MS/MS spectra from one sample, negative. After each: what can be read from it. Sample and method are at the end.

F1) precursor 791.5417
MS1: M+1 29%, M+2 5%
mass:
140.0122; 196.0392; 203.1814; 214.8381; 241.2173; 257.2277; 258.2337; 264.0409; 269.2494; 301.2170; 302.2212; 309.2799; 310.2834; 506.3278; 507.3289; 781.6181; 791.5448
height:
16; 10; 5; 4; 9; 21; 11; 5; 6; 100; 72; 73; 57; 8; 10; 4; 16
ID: A weak lead: PE 40:6, C45H78NO8P, [M-H]-. The selected precursor is its M+1 isotope peak. RT 12.5 min. CE 30.

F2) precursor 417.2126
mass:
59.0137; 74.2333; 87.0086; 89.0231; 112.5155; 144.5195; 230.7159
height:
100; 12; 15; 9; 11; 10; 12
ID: Ion formula probably C20H33O9-. The spectrum may be mixed. RT 12.5 min. CE 30.
Peaks: 59.0137 C2H3O2-; 87.0086 C3H3O3-

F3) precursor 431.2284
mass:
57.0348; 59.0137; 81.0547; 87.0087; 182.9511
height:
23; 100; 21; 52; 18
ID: Ion formula probably C21H35O9-. The spectrum may be mixed. RT 12.5 min. CE 30.
Peaks: 57.0348 C3H5O-; 59.0137 C2H3O2-; 87.0087 C3H3O3-

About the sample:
Species: Caenorhabditis elegans
Acquired on: Thermo Orbitrap ID-X Tribrid
Study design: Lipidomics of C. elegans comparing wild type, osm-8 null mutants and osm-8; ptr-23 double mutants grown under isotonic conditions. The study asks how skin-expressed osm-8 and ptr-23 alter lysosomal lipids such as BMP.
Method: negative mode lipidomics, C18
Medium: NGM plates with OP50, 51 mM NaCl
Genotype: wild type
Time: day 1 adult
Material: whole worms (day 1 adults)
Dataset: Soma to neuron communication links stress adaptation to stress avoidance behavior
